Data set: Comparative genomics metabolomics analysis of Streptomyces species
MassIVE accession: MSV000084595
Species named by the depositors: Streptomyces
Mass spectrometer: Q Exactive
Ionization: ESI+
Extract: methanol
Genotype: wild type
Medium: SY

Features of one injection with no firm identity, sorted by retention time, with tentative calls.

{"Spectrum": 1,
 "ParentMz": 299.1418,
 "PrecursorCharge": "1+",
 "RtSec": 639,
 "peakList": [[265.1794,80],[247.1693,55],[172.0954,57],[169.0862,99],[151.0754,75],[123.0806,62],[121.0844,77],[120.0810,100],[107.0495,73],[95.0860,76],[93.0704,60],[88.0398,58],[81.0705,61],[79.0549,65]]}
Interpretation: Fragments with one fitting formula: 169.0862 C9H13O3+, 123.0806 C8H11O+, 120.0810 C8H10N+, 107.0495 C7H7O+, 95.0860 C7H11+, 93.0704 C7H9+, 88.0398 C3H6NO2+, 81.0705 C6H9+.

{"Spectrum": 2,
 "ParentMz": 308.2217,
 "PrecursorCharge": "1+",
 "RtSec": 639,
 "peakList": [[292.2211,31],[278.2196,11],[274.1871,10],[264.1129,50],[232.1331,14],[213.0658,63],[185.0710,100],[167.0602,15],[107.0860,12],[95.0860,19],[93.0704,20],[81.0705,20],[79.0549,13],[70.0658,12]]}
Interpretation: Best ion formula, uncertain: C18H30NO3+. Some main peaks are unassigned, so the spectrum may be mixed.

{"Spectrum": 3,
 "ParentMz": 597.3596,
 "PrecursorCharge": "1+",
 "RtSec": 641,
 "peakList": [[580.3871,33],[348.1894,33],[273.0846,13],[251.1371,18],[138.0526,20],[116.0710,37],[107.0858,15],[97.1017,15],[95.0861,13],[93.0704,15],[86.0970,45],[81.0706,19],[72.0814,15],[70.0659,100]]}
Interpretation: Fragments with one fitting formula: 116.0710 C5H10NO2+, 107.0858 C8H11+, 97.1017 C7H13+, 95.0861 C7H11+, 93.0704 C7H9+, 86.0970 C5H12N+, 72.0814 C4H10N+.

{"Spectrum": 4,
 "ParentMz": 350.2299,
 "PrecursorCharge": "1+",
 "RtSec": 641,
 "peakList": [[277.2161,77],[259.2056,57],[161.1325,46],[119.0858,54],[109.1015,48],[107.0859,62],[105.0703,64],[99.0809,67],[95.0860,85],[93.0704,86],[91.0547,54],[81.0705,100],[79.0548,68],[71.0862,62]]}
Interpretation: Fragments with one fitting formula: 119.0858 C9H11+, 109.1015 C8H13+, 107.0859 C8H11+, 105.0703 C8H9+, 99.0809 C6H11O+, 95.0860 C7H11+, 93.0704 C7H9+, 91.0547 C7H7+, 81.0705 C6H9+, 79.0548 C6H7+. Candidate ion formulas, none certain: C18H33NNaO4+, score 0.14.

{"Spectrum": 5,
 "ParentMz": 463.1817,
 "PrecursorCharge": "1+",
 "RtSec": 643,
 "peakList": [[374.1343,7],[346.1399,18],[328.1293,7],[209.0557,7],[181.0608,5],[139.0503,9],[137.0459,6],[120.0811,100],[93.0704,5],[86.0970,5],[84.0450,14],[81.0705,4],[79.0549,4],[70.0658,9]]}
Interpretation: Fragments with one fitting formula: 139.0503 C6H7N2O2+, 137.0459 C5H5N4O+, 120.0811 C8H10N+, 84.0450 C4H6NO+. Candidate ion formulas, none certain: C21H27N4O8+, score 0.14.

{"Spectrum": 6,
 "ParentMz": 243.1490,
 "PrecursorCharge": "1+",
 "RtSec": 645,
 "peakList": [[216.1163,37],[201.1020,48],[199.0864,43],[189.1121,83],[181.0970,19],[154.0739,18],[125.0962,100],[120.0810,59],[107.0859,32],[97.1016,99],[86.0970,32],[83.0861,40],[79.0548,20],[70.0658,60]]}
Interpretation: Precursor loses C3H6 to 201.1020. Fragments with one fitting formula: 120.0810 C8H10N+, 107.0859 C8H11+, 97.1016 C7H13+, 86.0970 C5H12N+, 83.0861 C6H11+, 79.0548 C6H7+.

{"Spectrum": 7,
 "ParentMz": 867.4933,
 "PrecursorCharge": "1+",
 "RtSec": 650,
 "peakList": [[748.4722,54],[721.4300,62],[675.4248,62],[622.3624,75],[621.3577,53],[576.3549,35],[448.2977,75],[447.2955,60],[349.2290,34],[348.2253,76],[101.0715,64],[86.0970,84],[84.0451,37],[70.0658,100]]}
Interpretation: Fragments with one fitting formula: 101.0715 C4H9N2O+, 86.0970 C5H12N+.

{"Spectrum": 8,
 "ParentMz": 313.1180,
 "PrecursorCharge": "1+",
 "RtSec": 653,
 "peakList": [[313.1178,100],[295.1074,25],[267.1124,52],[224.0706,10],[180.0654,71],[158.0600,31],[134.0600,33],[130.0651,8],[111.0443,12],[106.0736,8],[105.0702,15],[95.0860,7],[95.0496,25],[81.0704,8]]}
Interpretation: Likely formula C17H16N2O4 ([M+H]+, ion C17H17N2O4+).
Assigned peaks: 313.1178 C17H17N2O4+ (precursor); 295.1074 C17H15N2O3+; 267.1124 C16H15N2O2+; 224.0706 C14H10NO2+; 180.0654 C9H10NO3+; 158.0600 C10H8NO+; 134.0600 C8H8NO+; 130.0651 C9H8N+; 111.0443 C6H7O2+; 105.0702 C8H9+; 95.0860 C7H11+; 95.0496 C6H7O+; 81.0704 C6H9+

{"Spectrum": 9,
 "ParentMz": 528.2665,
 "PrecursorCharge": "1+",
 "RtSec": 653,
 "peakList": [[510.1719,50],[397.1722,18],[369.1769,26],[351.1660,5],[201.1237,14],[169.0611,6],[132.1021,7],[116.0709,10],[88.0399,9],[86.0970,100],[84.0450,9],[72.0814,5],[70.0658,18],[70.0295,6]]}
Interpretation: Fragments with one fitting formula: 169.0611 C7H9N2O3+, 132.1021 C6H14NO2+, 116.0709 C5H10NO2+, 88.0399 C3H6NO2+, 86.0970 C5H12N+, 84.0450 C4H6NO+.

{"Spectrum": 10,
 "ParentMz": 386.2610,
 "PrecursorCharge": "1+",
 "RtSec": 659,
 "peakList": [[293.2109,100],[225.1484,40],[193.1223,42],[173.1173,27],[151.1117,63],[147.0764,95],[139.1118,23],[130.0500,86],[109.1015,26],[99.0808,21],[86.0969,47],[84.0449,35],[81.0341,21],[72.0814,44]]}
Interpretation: Fragments with one fitting formula: 173.1173 C9H17O3+, 151.1117 C10H15O+, 147.0764 C5H11N2O3+, 139.1118 C9H15O+, 130.0500 C5H8NO3+, 109.1015 C8H13+, 99.0808 C6H11O+, 86.0969 C5H12N+, 84.0449 C4H6NO+, 81.0341 C5H5O+.

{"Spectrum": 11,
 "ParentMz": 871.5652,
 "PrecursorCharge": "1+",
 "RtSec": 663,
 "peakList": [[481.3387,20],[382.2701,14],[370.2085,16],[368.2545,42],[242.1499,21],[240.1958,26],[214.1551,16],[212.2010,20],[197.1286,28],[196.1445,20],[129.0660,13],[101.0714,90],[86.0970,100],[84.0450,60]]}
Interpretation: Fragments with one fitting formula: 129.0660 C5H9N2O2+, 101.0714 C4H9N2O+, 86.0970 C5H12N+, 84.0450 C4H6NO+.

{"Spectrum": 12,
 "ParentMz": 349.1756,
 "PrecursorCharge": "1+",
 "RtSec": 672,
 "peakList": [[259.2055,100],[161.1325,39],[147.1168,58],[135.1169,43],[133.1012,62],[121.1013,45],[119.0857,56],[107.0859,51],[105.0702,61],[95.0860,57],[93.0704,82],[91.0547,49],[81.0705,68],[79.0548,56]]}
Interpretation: Fragments with one fitting formula: 161.1325 C12H17+, 147.1168 C11H15+, 135.1169 C10H15+, 133.1012 C10H13+, 121.1013 C9H13+, 119.0857 C9H11+, 107.0859 C8H11+, 105.0702 C8H9+, 95.0860 C7H11+, 93.0704 C7H9+, 91.0547 C7H7+, 81.0705 C6H9+, 79.0548 C6H7+.

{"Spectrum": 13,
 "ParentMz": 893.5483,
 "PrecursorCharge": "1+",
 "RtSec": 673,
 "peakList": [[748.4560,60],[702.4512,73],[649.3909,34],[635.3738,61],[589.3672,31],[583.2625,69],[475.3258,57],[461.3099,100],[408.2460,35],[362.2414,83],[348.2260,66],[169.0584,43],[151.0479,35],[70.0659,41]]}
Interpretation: Not annotated.

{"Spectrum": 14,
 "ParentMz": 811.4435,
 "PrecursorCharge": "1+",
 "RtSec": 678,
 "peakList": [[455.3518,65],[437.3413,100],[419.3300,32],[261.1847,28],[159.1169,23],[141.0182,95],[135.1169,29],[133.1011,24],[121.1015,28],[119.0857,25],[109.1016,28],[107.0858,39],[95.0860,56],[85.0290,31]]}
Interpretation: Fragments with one fitting formula: 159.1169 C12H15+, 141.0182 C6H5O4+, 135.1169 C10H15+, 133.1011 C10H13+, 121.1015 C9H13+, 119.0857 C9H11+, 109.1016 C8H13+, 107.0858 C8H11+, 95.0860 C7H11+, 85.0290 C4H5O2+.

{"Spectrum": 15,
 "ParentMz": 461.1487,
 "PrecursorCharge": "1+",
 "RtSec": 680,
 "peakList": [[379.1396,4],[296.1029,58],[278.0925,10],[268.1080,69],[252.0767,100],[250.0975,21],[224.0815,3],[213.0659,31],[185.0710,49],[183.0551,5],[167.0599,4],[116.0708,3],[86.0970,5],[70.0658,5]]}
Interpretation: Best ion formula, uncertain: C21H25N4O6S+.
Assigned peaks: 296.1029 C16H14N3O3+; 278.0925 C16H12N3O2+; 268.1080 C15H14N3O2+; 252.0767 C14H10N3O2+; 250.0975 C15H12N3O+; 86.0970 C5H12N+; 70.0658 C4H8N+
Structure candidates for C21H24N4O6S [M+H]+, most likely first: Cn1c(=O)n(C2CCC(=O)NC2=O)c2cccc(C#CCOC3CCN(S(=O)O)CC3)c21, p=0.14; other, p=0.86

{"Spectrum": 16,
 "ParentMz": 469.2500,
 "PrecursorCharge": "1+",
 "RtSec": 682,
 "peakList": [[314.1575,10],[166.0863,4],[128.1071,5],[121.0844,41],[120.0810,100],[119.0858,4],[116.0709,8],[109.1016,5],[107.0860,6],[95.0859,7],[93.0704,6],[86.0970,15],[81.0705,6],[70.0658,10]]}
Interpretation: Fragments with one fitting formula: 120.0810 C8H10N+, 116.0709 C5H10NO2+, 109.1016 C8H13+, 107.0860 C8H11+, 95.0859 C7H11+, 93.0704 C7H9+, 86.0970 C5H12N+, 81.0705 C6H9+. Candidate ion formulas, none certain: C18H37N4O10+, score 0.23.

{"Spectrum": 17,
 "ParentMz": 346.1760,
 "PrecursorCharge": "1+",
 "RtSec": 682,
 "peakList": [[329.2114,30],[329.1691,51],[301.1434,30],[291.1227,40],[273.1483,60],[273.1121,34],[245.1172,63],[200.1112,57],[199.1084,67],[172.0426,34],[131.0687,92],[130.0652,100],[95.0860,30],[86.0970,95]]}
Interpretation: Best ion formula, uncertain: C18H24N3O4+.
Assigned peaks: 291.1227 C14H17N3O4+•; 273.1483 C17H21O3+; 273.1121 C16H17O4+; 245.1172 C15H17O3+; 199.1084 C9H15N2O3+; 130.0652 C9H8N+; 95.0860 C7H11+; 86.0970 C5H12N+

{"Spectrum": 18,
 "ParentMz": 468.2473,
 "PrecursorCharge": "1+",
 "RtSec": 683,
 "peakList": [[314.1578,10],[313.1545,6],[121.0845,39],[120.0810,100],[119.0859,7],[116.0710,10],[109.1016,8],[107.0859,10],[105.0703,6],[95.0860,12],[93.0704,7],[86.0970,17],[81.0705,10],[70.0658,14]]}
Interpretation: Fragments with one fitting formula: 120.0810 C8H10N+, 119.0859 C9H11+, 116.0710 C5H10NO2+, 109.1016 C8H13+, 107.0859 C8H11+, 105.0703 C8H9+, 95.0860 C7H11+, 93.0704 C7H9+, 86.0970 C5H12N+, 81.0705 C6H9+.

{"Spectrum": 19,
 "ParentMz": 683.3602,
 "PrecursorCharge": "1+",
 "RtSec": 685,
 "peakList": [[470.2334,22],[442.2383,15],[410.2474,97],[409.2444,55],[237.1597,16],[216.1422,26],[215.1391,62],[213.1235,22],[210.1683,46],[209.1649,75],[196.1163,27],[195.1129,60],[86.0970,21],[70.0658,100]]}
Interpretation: Likely formula C31H50N6O11 ([M+H]+, ion C31H51N6O11+). This ion alone may not settle the call.
Assigned peaks: 237.1597 C13H21N2O2+; 215.1391 C10H19N2O3+; 213.1235 C10H17N2O3+; 209.1649 C12H21N2O+; 195.1129 C10H15N2O2+; 86.0970 C5H12N+; 70.0658 C4H8N+

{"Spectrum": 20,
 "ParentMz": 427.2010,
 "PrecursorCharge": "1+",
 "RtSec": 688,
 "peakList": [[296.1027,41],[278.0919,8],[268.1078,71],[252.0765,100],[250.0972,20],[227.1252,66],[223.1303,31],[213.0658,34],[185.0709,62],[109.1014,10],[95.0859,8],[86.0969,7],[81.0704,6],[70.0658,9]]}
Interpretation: Fragments with one fitting formula: 109.1014 C8H13+, 95.0859 C7H11+, 86.0969 C5H12N+, 81.0704 C6H9+.

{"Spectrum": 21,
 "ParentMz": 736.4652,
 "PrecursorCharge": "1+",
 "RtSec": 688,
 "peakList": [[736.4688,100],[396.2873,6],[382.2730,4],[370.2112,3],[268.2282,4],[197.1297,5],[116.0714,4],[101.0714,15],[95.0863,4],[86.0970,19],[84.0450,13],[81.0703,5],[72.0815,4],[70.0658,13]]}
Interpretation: Fragments with one fitting formula: 101.0714 C4H9N2O+, 86.0970 C5H12N+, 81.0703 C6H9+.

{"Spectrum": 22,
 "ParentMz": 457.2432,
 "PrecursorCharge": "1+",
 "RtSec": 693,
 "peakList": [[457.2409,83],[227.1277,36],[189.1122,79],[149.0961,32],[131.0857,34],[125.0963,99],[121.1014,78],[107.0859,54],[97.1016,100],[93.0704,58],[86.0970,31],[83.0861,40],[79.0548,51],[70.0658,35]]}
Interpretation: Fragments with one fitting formula: 149.0961 C10H13O+, 131.0857 C10H11+, 125.0963 C8H13O+, 121.1014 C9H13+, 107.0859 C8H11+, 97.1016 C7H13+, 93.0704 C7H9+, 86.0970 C5H12N+, 83.0861 C6H11+, 79.0548 C6H7+.

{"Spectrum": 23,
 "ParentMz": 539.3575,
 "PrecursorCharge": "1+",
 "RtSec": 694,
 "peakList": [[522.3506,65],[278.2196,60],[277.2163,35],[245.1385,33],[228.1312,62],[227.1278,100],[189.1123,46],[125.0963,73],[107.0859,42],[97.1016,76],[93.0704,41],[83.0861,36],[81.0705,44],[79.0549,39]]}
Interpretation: Fragments with one fitting formula: 125.0963 C8H13O+, 107.0859 C8H11+, 97.1016 C7H13+, 93.0704 C7H9+, 83.0861 C6H11+, 81.0705 C6H9+.

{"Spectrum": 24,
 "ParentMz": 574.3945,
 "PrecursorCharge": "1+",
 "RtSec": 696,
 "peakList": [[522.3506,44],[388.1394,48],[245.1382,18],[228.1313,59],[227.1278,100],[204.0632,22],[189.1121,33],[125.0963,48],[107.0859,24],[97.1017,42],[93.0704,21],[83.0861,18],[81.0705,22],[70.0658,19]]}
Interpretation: Fragments with one fitting formula: 125.0963 C8H13O+, 107.0859 C8H11+, 97.1017 C7H13+, 93.0704 C7H9+, 83.0861 C6H11+, 81.0705 C6H9+.

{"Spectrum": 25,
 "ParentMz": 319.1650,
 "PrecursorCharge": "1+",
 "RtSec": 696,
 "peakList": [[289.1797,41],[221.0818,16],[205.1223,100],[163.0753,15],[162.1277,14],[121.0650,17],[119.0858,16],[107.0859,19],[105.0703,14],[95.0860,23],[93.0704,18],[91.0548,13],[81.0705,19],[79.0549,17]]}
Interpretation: Best ion formula, uncertain: C17H23N2O4+. This spectrum alone may not be enough to confirm it.
Assigned peaks: 221.0818 C12H13O4+; 205.1223 C13H17O2+; 163.0753 C10H11O2+; 162.1277 C11H16N+; 121.0650 C8H9O+; 119.0858 C9H11+; 107.0859 C8H11+; 105.0703 C8H9+; 95.0860 C7H11+; 93.0704 C7H9+; 91.0548 C7H7+; 81.0705 C6H9+; 79.0549 C6H7+

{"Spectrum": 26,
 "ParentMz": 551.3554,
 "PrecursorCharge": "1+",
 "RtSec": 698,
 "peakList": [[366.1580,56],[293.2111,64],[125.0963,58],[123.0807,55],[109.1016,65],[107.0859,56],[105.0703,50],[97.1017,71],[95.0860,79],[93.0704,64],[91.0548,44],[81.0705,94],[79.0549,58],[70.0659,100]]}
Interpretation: Fragments with one fitting formula: 125.0963 C8H13O+, 123.0807 C8H11O+, 109.1016 C8H13+, 107.0859 C8H11+, 105.0703 C8H9+, 97.1017 C7H13+, 95.0860 C7H11+, 93.0704 C7H9+, 91.0548 C7H7+.

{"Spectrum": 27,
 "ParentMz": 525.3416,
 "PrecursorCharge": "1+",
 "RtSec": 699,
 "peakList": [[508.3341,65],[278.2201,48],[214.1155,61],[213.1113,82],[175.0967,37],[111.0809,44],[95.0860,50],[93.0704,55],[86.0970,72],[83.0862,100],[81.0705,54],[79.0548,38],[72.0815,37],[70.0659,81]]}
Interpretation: Fragments with one fitting formula: 111.0809 C7H11O+, 95.0860 C7H11+, 93.0704 C7H9+, 86.0970 C5H12N+, 79.0548 C6H7+.

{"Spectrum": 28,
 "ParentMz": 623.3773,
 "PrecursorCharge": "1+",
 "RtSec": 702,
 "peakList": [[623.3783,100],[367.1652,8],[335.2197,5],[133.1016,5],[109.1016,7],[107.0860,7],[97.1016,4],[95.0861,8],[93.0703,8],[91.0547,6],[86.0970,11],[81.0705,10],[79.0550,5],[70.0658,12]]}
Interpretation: Fragments with one fitting formula: 133.1016 C10H13+, 109.1016 C8H13+, 107.0860 C8H11+, 97.1016 C7H13+, 95.0861 C7H11+, 93.0703 C7H9+, 91.0547 C7H7+, 86.0970 C5H12N+, 81.0705 C6H9+.

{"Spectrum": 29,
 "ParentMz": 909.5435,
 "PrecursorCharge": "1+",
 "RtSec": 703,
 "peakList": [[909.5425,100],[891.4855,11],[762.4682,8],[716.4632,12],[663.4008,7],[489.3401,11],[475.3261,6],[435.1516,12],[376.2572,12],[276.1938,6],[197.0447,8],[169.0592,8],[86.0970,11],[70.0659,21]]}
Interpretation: Fragments with one fitting formula: 86.0970 C5H12N+.
